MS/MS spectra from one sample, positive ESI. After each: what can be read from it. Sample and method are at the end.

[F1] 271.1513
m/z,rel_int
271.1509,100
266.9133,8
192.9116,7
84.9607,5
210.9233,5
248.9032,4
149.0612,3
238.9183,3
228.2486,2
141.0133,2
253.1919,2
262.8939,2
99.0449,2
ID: Reads as inorganic or metal-containing ion. Estimated probability 0.80. tR 1.3 min.

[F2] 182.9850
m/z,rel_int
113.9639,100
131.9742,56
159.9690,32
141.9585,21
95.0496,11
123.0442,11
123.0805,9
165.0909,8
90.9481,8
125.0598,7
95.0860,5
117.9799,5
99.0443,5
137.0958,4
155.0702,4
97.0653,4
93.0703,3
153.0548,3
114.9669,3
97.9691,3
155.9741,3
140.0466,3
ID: Reads as iron adduct ion (FeC5H7N2O2+). A better scan would help confirm this. Estimated probability 0.92. tR 1.3 min.

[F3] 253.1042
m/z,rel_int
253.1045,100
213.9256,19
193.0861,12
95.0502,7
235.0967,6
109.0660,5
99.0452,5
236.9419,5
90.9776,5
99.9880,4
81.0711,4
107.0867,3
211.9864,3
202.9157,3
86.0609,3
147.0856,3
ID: Tentative composition C11H18NaO5+. A better scan would help confirm this. tR 1.4 min.

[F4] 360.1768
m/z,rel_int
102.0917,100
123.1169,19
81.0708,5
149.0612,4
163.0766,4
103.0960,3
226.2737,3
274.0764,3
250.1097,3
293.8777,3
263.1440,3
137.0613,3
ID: By mass alone: 123.1169 C9H15+, 102.0917 C5H12NO+, 81.0708 C6H9+. tR 1.4 min.

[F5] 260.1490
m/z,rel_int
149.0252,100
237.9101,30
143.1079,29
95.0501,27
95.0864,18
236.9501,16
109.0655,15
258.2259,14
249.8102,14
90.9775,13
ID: Tentative composition C12H22NO5+. Some main peaks are unassigned, so the spectrum may be mixed. tR 1.4 min.

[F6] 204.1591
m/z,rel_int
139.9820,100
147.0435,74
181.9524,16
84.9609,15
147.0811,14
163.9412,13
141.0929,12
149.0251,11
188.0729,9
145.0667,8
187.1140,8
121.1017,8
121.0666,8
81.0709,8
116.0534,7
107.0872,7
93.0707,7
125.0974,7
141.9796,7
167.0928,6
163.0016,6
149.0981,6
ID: Tentative composition C10H22NO3+. The call may need more than this one scan. Some main peaks are unassigned, so the spectrum may be mixed. tR 1.4 min.

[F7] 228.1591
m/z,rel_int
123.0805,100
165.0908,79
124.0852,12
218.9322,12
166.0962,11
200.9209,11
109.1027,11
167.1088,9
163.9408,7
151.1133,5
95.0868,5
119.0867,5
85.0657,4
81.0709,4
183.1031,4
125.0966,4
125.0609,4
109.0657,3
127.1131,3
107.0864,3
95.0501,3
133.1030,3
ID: C12H22NO3+; most likely C12H18O3 as [M+NH4]+. No structure assigned. A better scan would help confirm this. Estimated probability 0.87. tR 1.4 min.
Peak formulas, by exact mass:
81.0709: C6H9+
85.0657: C5H9O+
165.0908: C10H13O2+

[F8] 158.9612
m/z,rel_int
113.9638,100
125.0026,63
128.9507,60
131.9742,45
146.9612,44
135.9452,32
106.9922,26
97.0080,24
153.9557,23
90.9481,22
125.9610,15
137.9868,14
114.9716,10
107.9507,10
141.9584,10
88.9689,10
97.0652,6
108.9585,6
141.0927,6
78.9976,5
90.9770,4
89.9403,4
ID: Reads as inorganic or metal-containing ion. Estimated probability 0.80. tR 1.4 min.

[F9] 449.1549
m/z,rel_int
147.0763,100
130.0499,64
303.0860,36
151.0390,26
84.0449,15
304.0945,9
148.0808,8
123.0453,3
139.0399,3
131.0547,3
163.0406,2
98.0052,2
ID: C21H25N2O9+; most likely C21H24N2O9 as [M+H]+. No structure assigned. Estimated probability 0.88. tR 1.3 min.
Possible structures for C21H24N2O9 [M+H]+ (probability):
NC(=O)CCC(NCc1c(O)cc(O)c2c1OC(c1ccc(O)c(O)c1)C(O)C2)C(=O)O (in silico) 15%
something else 85%
Peak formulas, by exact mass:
84.0449: C4H6NO+
130.0499: C5H8NO3+
147.0763: C5H11N2O3+
151.0390: C8H7O3+
303.0860: C16H15O6+

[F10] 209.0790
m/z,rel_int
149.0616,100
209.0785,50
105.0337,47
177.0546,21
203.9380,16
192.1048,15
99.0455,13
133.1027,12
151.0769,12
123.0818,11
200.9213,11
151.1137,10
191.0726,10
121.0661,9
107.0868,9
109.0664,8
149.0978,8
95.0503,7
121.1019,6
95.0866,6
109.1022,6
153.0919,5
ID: C11H13O4+; most likely C11H12O4 as [M+H]+. No structure assigned. Some main peaks are unassigned, so the spectrum may be mixed. tR 1.3 min.

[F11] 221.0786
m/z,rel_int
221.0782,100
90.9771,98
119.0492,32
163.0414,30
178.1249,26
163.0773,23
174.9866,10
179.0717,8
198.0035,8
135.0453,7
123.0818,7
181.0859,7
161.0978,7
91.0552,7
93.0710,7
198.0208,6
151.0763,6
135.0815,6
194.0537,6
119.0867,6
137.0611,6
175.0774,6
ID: Tentative composition C10H14NaO4+. A better scan would help confirm this. Some main peaks are unassigned, so the spectrum may be mixed. tR 1.4 min.

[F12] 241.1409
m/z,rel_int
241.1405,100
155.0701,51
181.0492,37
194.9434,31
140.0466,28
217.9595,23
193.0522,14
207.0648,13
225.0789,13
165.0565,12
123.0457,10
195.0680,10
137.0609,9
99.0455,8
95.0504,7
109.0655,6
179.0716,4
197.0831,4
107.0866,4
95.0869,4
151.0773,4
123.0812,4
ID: No confident match or formula. tR 1.3 min.

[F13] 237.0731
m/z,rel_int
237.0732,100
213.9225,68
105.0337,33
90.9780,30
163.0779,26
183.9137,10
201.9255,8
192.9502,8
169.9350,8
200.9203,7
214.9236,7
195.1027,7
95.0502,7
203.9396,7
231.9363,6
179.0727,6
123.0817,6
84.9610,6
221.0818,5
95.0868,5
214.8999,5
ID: The ion is C10H14NaO5+. This ion alone may not settle the call. tR 1.4 min.

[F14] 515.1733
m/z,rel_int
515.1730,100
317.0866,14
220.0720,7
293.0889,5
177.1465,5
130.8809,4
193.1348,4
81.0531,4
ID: Tentative composition C21H32NaO13+. A better scan would help confirm this. tR 1.4 min.

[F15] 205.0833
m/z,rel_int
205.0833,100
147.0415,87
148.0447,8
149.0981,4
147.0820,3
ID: Tentative composition C10H14NaO3+. A better scan would help confirm this. Estimated probability 0.85. tR 1.4 min.
Peak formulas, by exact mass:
147.0415: C7H8NaO2+
205.0833: C10H14NaO3+ (precursor)

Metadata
Source given for the study: drinking fountain
MS platform: Q Exactive
Preparation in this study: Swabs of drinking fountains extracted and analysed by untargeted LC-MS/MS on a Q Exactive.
Material: drinking fountain swab
Setting: public drinking fountain
Dataset: Wide MS Course Human Habitat Group 5
Keywords: Metabolomics, Meta-metabolimcs
MassIVE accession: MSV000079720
